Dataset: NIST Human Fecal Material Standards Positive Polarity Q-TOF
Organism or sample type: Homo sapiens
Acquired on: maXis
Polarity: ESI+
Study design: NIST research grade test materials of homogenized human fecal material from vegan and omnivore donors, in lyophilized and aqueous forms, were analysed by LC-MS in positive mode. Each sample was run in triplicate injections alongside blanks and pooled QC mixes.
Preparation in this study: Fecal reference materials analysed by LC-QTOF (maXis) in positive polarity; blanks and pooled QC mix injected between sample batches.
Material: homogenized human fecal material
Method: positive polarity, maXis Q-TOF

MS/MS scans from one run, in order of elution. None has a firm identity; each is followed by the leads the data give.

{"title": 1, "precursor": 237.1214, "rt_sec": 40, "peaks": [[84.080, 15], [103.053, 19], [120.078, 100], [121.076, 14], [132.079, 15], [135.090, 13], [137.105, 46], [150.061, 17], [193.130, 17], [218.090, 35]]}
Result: Likely formula C12H16N2O3 ([M+H]+, ion C12H17N2O3+).
Peak assignments: 84.080 C5H10N+; 103.053 C8H7+; 120.078 C8H10N+; 132.079 C9H10N+; 135.090 C8H11N2+; 137.105 C8H13N2+; 193.130 C11H17N2O+ (loss of CO2)

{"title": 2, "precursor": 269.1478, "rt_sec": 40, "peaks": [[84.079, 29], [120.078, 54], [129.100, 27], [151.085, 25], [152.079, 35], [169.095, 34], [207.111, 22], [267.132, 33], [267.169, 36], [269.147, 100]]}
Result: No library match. No formula scored well. Fragments with one fitting formula: 84.079 C5H10N+.

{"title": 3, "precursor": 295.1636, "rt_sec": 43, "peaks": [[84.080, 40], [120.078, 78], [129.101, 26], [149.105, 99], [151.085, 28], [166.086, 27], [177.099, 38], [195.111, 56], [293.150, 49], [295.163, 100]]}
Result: Likely formula C15H22N2O4 ([M+H]+, ion C15H23N2O4+). This scan alone may not settle the call.
Peak assignments: 84.080 C5H10N+; 120.078 C8H10N+; 129.101 C6H13N2O+; 149.105 C9H13N2+; 151.085 C8H11N2O+; 166.086 C9H12NO2+; 177.099 C10H13N2O+; 195.111 C10H15N2O2+; 295.163 C15H23N2O4+ (precursor)
